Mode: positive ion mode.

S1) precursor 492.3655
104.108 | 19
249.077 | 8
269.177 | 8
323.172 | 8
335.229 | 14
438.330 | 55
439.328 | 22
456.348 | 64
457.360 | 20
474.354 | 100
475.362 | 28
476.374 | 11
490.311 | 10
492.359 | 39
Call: C29H50NO5+; most likely C29H49NO5 as [M+H]+. No structure assigned. This scan alone may not settle the call. (p = 0.72). Retention 13.8 min.
Fragment ions: 474.354 = C29H48NO4+ (H2O lost) | 456.348 = C29H46NO3+ (2 H2O lost) | 104.108 = C5H14NO+

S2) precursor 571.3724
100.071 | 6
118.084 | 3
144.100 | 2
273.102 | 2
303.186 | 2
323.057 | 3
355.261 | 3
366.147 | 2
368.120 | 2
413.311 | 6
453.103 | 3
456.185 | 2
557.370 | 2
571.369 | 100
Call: Fragments with one fitting formula: 118.084 C5H12NO2+. Retention 13.9 min.

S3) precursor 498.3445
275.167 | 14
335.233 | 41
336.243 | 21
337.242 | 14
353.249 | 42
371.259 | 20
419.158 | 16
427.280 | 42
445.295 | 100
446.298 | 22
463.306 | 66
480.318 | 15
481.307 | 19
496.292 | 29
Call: Best ion formula, uncertain: C27H48NO7+. (p = 0.59). Retention 14.0 min.
Fragment ions: 463.306 = C27H43O6+ (H2O + NH3 lost) | 445.295 = C27H41O5+ (2 H2O + NH3 lost) | 427.280 = C27H39O4+ (H9NO3 lost) | 371.259 = C24H35O3+ | 335.233 = C24H31O+

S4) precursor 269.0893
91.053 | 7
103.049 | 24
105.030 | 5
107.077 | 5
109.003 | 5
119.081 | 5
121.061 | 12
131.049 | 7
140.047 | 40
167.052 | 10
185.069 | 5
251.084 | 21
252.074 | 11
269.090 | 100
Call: C15H13N2O3+; most likely C15H12N2O3 as [M+H]+. No structure assigned. This scan alone may not settle the call. (p = 0.74). Retention 14.2 min.
Fragment ions: 269.090 = precursor | 185.069 = C11H9N2O+ (C4H4O2 lost) | 140.047 = C10H6N+ | 131.049 = C9H7O+ | 109.003 = C4HN2O2+ | 105.030 = C2H5N2O3+ | 103.049 = C3H7N2O2+ | 91.053 = C7H7+

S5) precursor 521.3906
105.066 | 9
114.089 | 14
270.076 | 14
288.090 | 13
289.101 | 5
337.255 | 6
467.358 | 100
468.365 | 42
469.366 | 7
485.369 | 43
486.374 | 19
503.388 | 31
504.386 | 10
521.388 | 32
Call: Losses from the precursor: 2 H2O to 485.369, 3 H2O to 467.358. Retention 14.3 min.

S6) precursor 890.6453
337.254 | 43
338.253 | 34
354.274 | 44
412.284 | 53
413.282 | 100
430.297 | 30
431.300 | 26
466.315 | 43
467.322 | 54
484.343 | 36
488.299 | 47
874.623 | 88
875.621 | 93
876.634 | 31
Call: No annotation. Retention 14.4 min.

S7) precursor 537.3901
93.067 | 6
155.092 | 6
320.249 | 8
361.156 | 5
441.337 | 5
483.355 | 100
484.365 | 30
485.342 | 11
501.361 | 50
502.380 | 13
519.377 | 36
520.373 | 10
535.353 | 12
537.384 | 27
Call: C30H53N2O6+; most likely C30H52N2O6 as [M+H]+. No structure assigned. (p = 0.75). Retention 14.5 min.
Fragment ions: 537.384 = precursor | 519.377 = C30H51N2O5+ (H2O lost) | 501.361 = C30H49N2O4+ (2 H2O lost) | 484.365 = C27H50NO6+ (C3H3N lost) | 483.355 = C30H47N2O3+ (3 H2O lost) | 441.337 = C29H45O3+ (CH8N2O3 lost) | 93.067 = C2H9N2O2+
Chance of each structure for C30H52N2O6 [M+H]+: Lys-CA, CC(CCC(=O)NC(CCCCN)C(=O)O)C1CCC2C3C(O)CC4CC(O)CCC4(C)C3CC(O)C12C 0.10 | CC(CCC(=O)C(N)(CCCCN)C(=O)O)C1CCC2C3C(O)CC4CC(O)CCC4(C)C3CC(O)C12C 0.05 | other 0.85

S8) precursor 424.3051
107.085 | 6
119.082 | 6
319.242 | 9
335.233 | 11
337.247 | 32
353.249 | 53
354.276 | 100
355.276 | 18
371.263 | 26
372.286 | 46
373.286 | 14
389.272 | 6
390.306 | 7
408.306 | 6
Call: Best ion formula, uncertain: C24H42NO5+. Retention 14.5 min.

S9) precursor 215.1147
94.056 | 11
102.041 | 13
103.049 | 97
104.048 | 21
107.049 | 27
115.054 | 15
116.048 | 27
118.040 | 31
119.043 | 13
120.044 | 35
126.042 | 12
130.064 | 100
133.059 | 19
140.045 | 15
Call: No annotation. Retention 14.6 min.

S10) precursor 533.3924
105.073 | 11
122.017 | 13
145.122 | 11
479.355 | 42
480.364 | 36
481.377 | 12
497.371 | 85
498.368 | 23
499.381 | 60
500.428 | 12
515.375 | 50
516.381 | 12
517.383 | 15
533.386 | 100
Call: Losses from the precursor: H2O to 515.375, 2 H2O to 497.371, 3 H2O to 479.355. Retention 14.7 min.

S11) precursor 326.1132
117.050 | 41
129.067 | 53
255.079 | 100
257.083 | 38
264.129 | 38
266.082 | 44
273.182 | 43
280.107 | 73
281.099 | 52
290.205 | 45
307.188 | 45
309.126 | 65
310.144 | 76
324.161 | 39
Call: Losses from the precursor: CH2O2 to 280.107. Retention 14.7 min.

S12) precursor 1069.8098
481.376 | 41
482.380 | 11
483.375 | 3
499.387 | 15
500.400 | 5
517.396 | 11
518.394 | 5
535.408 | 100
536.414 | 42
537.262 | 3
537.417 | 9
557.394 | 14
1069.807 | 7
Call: Best ion formula, uncertain: C62H109N4O10+. This ion alone may not settle the call. Much of the strong signal is not assigned to this ion. Retention 14.9 min.

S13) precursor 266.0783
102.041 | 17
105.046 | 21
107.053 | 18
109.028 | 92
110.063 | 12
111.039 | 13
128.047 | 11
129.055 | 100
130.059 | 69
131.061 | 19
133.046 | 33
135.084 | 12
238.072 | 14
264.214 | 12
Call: Candidate ion formulas, none certain: C11H12N3O5+ (66% of fragment height). Retention 14.9 min.

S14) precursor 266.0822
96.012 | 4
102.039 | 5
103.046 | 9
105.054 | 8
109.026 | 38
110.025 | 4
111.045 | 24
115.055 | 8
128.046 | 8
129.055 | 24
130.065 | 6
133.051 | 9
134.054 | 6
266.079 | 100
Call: Fragments with one fitting formula: 105.054 C4H9O3+. Retention 14.9 min.

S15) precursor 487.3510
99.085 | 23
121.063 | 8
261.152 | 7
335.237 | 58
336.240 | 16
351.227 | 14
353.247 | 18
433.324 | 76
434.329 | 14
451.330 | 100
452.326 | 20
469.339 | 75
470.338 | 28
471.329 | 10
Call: Candidate ion formulas, none certain: C27H48N2NaO4+ (78% of fragment height). Losses from the precursor: H2O to 469.339, 2 H2O to 451.330. Retention 14.9 min.

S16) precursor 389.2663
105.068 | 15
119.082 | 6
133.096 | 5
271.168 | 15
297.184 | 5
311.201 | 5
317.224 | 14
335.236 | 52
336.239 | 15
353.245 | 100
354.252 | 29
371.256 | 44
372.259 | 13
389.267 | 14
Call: C24H37O4+; most likely C24H36O4 as [M+H]+. No structure assigned. Class: Steroids and steroid derivatives. (p = 0.80). Retention 15.0 min.
Fragment ions: 389.267 = precursor | 371.256 = C24H35O3+ (H2O lost) | 353.245 = C24H33O2+ (2 H2O lost) | 335.236 = C24H31O+ (3 H2O lost) | 317.224 = C24H29+ (H8O4 lost) | 311.201 = C21H27O2+ (C3H10O2 lost) | 271.168 = C18H23O2+ | 105.068 = C8H9+

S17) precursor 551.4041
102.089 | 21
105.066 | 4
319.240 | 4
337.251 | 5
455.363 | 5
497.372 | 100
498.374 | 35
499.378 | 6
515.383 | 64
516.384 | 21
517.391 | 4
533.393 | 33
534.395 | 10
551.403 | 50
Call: C31H55N2O6+; most likely C31H54N2O6 as [M+H]+. No structure assigned. Class: Steroids and steroid derivatives. (p = 0.86). Retention 15.0 min.
Fragment ions: 551.403 = precursor | 533.393 = C31H53N2O5+ (H2O lost) | 515.383 = C31H51N2O4+ (2 H2O lost) | 497.372 = C31H49N2O3+ (3 H2O lost) | 455.363 = C29H47N2O2+ (C2H8O4 lost) | 105.066 = C3H9N2O2+
Chance of each structure for C31H54N2O6 [M+H]+: Murecholamide, CC(=O)N(O)CCCCCNC(=O)CCC(C)C1CCC2C3C(O)CC4CC(O)CCC4(C)C3CC(O)C12C 0.49 | other 0.51

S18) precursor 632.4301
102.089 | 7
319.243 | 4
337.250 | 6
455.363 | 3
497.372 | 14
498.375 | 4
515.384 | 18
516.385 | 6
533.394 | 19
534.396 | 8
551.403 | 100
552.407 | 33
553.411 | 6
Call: Candidate ion formulas, none certain: C40H58NO5+ (92% of fragment height). Retention 15.1 min.

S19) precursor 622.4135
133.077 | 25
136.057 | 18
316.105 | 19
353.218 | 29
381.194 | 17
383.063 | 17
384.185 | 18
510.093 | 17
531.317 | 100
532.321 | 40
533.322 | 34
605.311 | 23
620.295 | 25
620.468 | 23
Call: Not annotated. Retention 15.2 min.

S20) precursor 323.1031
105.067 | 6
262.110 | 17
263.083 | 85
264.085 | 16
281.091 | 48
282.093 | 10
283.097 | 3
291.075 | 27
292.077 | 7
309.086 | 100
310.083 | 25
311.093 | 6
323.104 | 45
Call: [M+H]+ of C18H14N2O4; best candidate, uncertain: COC(=O)c1cc2c([nH]c3ccccc32)c(-c2ccc(CO)o2)n1. (p = 0.59). Retention 15.4 min.
Fragment ions: 323.104 = precursor | 309.086 = C17H13N2O4+ (CH2 lost) | 291.075 = C17H11N2O3+ (CH4O lost) | 281.091 = C16H13N2O3+ (C2H2O lost) | 263.083 = C16H11N2O2+ (C2H4O2 lost)
Chance of each structure for C18H14N2O4 [M+H]+: COC(=O)c1cc2c([nH]c3ccccc32)c(-c2ccc(CO)o2)n1 0.59 | other 0.41

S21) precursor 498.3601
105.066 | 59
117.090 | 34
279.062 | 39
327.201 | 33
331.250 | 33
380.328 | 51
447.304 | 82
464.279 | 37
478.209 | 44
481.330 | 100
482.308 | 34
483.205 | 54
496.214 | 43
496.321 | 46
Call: Losses from the precursor: NH3 to 481.330. Retention 15.5 min.

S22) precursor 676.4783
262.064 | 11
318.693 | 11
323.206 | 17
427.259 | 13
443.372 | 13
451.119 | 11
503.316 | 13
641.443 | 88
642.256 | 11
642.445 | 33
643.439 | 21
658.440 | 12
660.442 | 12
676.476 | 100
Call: Losses from the precursor: H2O + NH3 to 641.443. Retention 15.6 min.

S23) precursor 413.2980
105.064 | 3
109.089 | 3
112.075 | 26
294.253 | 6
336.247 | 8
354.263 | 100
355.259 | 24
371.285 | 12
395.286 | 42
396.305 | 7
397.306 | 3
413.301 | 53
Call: Candidate ion formulas, none certain: C22H41N2O5+ (74% of fragment height). Losses from the precursor: H2O to 395.286, C2H2O to 371.285. Retention 15.6 min.

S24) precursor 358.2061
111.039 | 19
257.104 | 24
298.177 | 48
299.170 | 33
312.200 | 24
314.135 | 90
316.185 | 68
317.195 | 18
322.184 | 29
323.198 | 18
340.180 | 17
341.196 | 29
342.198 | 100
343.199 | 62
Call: Losses from the precursor: 2 H2O to 322.184, CH2O2 to 312.200. Retention 15.7 min.

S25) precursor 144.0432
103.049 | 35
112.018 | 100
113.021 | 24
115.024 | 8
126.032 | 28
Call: Losses from the precursor: H2O to 126.032, CH4O to 112.018. Retention 15.9 min.

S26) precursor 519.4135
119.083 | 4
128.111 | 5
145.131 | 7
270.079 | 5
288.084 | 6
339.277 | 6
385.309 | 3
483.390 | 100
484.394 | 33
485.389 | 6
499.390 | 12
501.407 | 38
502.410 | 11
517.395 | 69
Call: C31H55N2O4+; most likely C31H54N2O4 as [M+H]+. No structure assigned. Class: Steroids and steroid derivatives. (p = 0.88). Retention 16.0 min.
Fragment ions: 501.407 = C31H53N2O3+ (H2O lost) | 483.390 = C31H51N2O2+ (2 H2O lost) | 145.131 = C7H17N2O+
Chance of each structure for C31H54N2O4 [M+H]+: CC(=O)NCCCCCNC(=O)CCC(C)C1CCC2C3CCC4CC(O)CCC4(C)C3CC(O)C12C (in silico) 0.16 | other 0.84

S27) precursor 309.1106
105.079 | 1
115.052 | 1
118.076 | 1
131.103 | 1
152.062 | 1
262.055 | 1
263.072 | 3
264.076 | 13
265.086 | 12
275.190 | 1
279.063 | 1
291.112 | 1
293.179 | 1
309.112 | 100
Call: Candidate ion formulas, none certain: C14H18ClN4O2+ (73% of fragment height). Retention 16.0 min.

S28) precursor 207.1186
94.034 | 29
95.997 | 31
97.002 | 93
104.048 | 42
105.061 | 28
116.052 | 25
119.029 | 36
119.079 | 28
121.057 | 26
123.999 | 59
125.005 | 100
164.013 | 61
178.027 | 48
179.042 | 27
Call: Unknown. Retention 16.0 min.

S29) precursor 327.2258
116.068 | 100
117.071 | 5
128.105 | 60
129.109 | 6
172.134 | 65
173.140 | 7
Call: Candidate ion formulas, none certain: C17H31N2O4+ (61% of fragment height). Fragments with one fitting formula: 172.134 C9H18NO2+, 116.068 C5H10NO2+. Retention 16.1 min.

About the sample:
Species: Bacillus velezensis
Acquired on: micrOTOF-Q II
Medium: A1 liquid medium
Method: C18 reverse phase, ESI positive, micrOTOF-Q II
Material: bacterial culture extract
Extract: ethyl acetate
Insecticidal activity class: C
Project: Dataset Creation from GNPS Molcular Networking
